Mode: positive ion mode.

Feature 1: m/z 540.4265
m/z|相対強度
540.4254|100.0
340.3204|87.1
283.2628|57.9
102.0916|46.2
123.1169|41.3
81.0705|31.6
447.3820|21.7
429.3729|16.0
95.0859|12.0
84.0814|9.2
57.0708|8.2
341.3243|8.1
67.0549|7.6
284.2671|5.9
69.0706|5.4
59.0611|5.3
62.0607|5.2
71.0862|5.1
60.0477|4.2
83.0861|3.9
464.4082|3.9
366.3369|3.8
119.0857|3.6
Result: Ion C31H58NO6+, likely [M+H]+ of C31H57NO6; structure open. It comes off at 8.9 min.

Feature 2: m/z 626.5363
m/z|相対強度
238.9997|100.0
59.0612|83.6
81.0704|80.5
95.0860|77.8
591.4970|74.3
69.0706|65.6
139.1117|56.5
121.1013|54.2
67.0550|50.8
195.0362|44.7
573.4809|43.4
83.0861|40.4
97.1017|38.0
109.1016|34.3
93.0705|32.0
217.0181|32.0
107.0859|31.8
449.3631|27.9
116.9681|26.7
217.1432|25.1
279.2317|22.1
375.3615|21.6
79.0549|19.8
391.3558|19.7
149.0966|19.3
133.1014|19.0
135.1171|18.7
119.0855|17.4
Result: Ion C37H72NO6+, likely [M+NH4]+ of C37H68O6; structure open. It comes off at 8.9 min.
Fragment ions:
  217.1432 C11H21O4+
  149.0966 C10H13O+
  139.1117 C9H15O+
  135.1171 C10H15+
  133.1014 C10H13+
  121.1013 C9H13+
  119.0855 C9H11+
  109.1016 C8H13+
  107.0859 C8H11+
  97.1017 C7H13+
  95.0860 C7H11+
  93.0705 C7H9+
  83.0861 C6H11+
  81.0704 C6H9+
  79.0549 C6H7+
  69.0706 C5H9+
  67.0550 C5H7+

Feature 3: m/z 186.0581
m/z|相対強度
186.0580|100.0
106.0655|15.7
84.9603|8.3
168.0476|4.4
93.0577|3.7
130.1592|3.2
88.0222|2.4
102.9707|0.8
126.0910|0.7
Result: Best ion formula, uncertain: C8H12NO2S+. It comes off at 9.0 min.
Fragment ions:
  186.0580 C8H12NO2S+ (precursor)
  168.0476 C8H10NOS+ loss of H2O
  126.0910 C7H12NO+ loss of COS
  106.0655 C7H8N+ loss of CH4O2S
  93.0577 C6H7N+•
  88.0222 C3H6NS+ loss of C5H6O2

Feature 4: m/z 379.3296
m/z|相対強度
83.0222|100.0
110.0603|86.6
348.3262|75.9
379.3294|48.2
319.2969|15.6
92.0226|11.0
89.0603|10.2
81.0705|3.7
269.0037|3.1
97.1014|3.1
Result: Low-mass fragments fit 110.0603 C6H8NO+, 89.0603 C4H9O2+. It comes off at 8.9 min.

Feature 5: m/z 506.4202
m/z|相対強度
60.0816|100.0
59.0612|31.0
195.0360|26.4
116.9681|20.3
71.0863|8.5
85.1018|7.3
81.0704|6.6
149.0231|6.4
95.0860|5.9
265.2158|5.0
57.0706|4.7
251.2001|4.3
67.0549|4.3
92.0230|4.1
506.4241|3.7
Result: Best ion formula, uncertain: C31H56NO4+. The call may need more than this one scan. It comes off at 9.0 min.
Fragment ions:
  506.4241 C31H56NO4+ (precursor)
  149.0231 C8H5O3+
  95.0860 C7H11+
  85.1018 C6H13+
  81.0704 C6H9+
  71.0863 C5H11+
  67.0549 C5H7+
  57.0706 C4H9+

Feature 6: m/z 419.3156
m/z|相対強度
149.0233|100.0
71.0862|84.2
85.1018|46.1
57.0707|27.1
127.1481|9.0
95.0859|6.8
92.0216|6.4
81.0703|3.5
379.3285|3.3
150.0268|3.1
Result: Ion C26H43O4+, likely [M+H]+ of C26H42O4; structure open. Class: Benzene and substituted derivatives. It comes off at 8.9 min.
Candidates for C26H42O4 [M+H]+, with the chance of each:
  Diisononyl phthalate, CC(C)CCCCCCOC(=O)c1ccccc1C(=O)OCCCCCCC(C)C 30%
  Bis(3,5,5-trimethylhexyl) phthalate, CC(CCOC(=O)c1ccccc1C(=O)OCCC(C)CC(C)(C)C)CC(C)(C)C 5%
  bis(2,4-dimethylheptyl) benzene-1,2-dicarboxylate, CCCC(C)CC(C)COC(=O)c1ccccc1C(=O)OCC(C)CC(C)CCC 3%
  not listed 62%
Fragment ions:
  149.0233 C8H5O3+
  127.1481 C9H19+
  95.0859 C7H11+
  85.1018 C6H13+
  71.0862 C5H11+
  57.0707 C4H9+

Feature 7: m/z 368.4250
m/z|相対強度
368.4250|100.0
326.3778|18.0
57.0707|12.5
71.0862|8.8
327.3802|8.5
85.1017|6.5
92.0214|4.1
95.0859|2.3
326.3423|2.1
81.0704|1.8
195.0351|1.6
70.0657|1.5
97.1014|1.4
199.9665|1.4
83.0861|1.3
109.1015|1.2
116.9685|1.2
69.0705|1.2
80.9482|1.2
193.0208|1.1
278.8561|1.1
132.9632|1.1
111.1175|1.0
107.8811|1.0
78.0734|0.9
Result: Composition C25H54N+; not identified further. It comes off at 8.9 min.

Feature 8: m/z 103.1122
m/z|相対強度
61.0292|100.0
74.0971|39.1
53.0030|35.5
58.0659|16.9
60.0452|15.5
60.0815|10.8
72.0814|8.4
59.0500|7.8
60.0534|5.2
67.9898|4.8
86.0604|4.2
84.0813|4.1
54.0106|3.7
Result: Low-mass fragments fit 74.0971 C4H12N+, 72.0814 C4H10N+. It comes off at 9.0 min.

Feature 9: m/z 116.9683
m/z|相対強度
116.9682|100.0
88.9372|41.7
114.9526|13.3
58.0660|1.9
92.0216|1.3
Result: Likely inorganic or metal-containing ion. It comes off at 8.9 min.

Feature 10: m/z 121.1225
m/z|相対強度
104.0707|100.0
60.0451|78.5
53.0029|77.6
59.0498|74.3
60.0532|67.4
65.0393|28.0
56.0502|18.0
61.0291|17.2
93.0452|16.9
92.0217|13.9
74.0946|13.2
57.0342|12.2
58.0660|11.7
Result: No confident match or formula. It comes off at 8.9 min.

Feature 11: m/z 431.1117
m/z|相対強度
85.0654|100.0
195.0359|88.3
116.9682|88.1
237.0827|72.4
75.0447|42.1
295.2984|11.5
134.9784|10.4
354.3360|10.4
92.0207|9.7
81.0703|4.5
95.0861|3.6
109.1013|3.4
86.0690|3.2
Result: Low-mass fragments fit 85.0654 C5H9O+, 75.0447 C3H7O2+. It comes off at 9.1 min.

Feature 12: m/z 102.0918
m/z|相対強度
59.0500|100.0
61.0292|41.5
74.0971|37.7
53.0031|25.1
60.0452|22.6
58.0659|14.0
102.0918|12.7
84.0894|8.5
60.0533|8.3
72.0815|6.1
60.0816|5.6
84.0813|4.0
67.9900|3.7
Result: Best ion formula, uncertain: C5H12NO+. It comes off at 9.0 min.
Fragment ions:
  102.0918 C5H12NO+ (precursor)
  74.0971 C4H12N+ loss of CO
  72.0815 C4H10N+ loss of CH2O
  60.0816 C3H10N+ loss of C2H2O
  60.0452 C2H6NO+ loss of C3H6
  59.0500 C3H7O+ loss of C2H5N
  58.0659 C3H8N+ loss of C2H4O

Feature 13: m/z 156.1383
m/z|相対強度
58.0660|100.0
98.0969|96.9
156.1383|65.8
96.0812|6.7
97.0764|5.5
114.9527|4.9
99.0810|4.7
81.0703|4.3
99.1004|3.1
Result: [M+H]+ of C9H17NO; best candidate, uncertain: Triacetonamine, CC1(C)CC(=O)CC(C)(C)N1. It comes off at 8.9 min.
Candidates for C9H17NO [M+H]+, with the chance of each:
  Triacetonamine, CC1(C)CC(=O)CC(C)(C)N1 66%
  not listed 34%
Fragment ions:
  156.1383 C9H18NO+ (precursor)
  99.0810 C6H11O+ loss of C3H7N
  98.0969 C6H12N+ loss of C3H6O
  96.0812 C6H10N+ loss of C3H8O
  81.0703 C6H9+ loss of C3H9NO
  58.0660 C3H8N+ loss of C6H10O

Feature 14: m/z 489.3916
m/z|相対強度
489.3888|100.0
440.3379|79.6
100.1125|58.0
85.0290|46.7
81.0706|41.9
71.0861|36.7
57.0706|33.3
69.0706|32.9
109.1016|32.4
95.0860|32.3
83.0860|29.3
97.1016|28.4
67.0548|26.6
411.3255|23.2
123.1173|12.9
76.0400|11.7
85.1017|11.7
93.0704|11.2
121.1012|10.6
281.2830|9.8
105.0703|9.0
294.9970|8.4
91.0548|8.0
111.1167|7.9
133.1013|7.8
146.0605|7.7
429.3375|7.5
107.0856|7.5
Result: Low-mass fragments fit 133.1013 C10H13+, 123.1173 C9H15+, 121.1012 C9H13+, 111.1167 C8H15+, 109.1016 C8H13+, 107.0856 C8H11+, 105.0703 C8H9+, 100.1125 C6H14N+, 97.1016 C7H13+, 95.0860 C7H11+, 93.0704 C7H9+, 91.0548 C7H7+, 85.1017 C6H13+, 85.0290 C4H5O2+, 83.0860 C6H11+, 81.0706 C6H9+, 76.0400 C2H6NO2+, 71.0861 C5H11+, 69.0706 C5H9+, 67.0548 C5H7+. It comes off at 8.9 min.

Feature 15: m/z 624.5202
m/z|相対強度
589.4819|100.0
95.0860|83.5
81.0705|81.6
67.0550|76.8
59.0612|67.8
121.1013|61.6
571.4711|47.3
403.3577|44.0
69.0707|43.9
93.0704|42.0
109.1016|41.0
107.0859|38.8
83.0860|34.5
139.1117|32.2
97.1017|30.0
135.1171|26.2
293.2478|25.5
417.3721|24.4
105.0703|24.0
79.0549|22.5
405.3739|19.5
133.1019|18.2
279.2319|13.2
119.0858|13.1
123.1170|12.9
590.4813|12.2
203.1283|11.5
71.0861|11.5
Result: Ion C37H70NO6+, likely [M+NH4]+ of C37H66O6; structure open. It comes off at 8.9 min.
Candidates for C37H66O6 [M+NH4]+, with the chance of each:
  Membranacin, CCCCCCCCCCC(O)C1CCC(C2CCC(C(O)CCCCCCCCCCCCC3=CC(C)OC3=O)O2)O1 5%
  muricin I, CCCCCC=CCCC(O)C(O)CCCCC(O)C1CCC(CCCCCCCCCCCCC2=CC(C)OC2=O)O1 4%
  not listed 91%
Fragment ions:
  590.4813 C36H64NO5+ loss of CH6O
  405.3739 C27H49O2+
  403.3577 C27H47O2+
  293.2478 C19H33O2+
  279.2319 C18H31O2+
  203.1283 C10H19O4+
  139.1117 C9H15O+
  135.1171 C10H15+
  133.1019 C10H13+
  123.1170 C9H15+
  121.1013 C9H13+
  119.0858 C9H11+
  109.1016 C8H13+
  107.0859 C8H11+
  105.0703 C8H9+
  97.1017 C7H13+
  95.0860 C7H11+
  93.0704 C7H9+
  83.0860 C6H11+
  81.0705 C6H9+
  79.0549 C6H7+
  71.0861 C5H11+
  69.0707 C5H9+
  67.0550 C5H7+

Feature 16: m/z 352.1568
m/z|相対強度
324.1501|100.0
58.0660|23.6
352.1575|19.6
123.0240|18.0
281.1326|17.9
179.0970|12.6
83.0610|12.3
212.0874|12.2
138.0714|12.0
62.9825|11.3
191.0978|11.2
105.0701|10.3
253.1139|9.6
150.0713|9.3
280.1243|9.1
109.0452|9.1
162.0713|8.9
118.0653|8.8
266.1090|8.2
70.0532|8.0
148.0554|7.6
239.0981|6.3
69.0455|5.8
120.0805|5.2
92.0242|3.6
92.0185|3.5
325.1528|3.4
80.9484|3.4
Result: Low-mass fragments fit 118.0653 C8H8N+, 105.0701 C8H9+, 83.0610 C4H7N2+. It comes off at 8.9 min.

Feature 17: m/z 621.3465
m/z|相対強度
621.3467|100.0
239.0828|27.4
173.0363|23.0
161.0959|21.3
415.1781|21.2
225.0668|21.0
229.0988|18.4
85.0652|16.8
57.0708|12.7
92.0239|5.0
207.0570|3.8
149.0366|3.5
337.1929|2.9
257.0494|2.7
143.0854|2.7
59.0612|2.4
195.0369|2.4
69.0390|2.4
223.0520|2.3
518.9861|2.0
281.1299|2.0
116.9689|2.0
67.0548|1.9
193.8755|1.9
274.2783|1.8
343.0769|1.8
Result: Low-mass fragments fit 143.0854 C11H11+, 85.0652 C5H9O+, 67.0548 C5H7+. It comes off at 9.0 min.

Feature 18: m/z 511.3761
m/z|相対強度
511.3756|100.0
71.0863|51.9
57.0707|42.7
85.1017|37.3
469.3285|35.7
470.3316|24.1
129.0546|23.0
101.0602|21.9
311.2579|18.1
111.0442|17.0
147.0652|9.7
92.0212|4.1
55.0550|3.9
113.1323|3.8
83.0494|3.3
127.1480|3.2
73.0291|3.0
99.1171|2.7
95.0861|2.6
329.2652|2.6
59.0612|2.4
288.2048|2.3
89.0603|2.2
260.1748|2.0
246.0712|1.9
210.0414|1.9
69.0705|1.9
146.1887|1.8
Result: Low-mass fragments fit 129.0546 C6H9O3+, 127.1480 C9H19+, 111.0442 C6H7O2+, 101.0602 C5H9O2+, 99.1171 C7H15+, 95.0861 C7H11+, 85.1017 C6H13+, 83.0494 C5H7O+, 73.0291 C3H5O2+, 71.0863 C5H11+. It comes off at 8.9 min.

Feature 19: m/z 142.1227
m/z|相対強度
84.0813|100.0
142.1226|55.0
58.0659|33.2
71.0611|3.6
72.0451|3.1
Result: Ion C8H16NO+, likely [M+H]+ of C8H15NO; structure open. It comes off at 9.0 min.
Fragment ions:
  142.1226 C8H16NO+ (precursor)
  84.0813 C5H10N+ loss of C3H6O
  58.0659 C3H8N+ loss of C5H8O

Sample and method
Sample origin: Homo sapiens
Instrument: Q-Exactive MS
Study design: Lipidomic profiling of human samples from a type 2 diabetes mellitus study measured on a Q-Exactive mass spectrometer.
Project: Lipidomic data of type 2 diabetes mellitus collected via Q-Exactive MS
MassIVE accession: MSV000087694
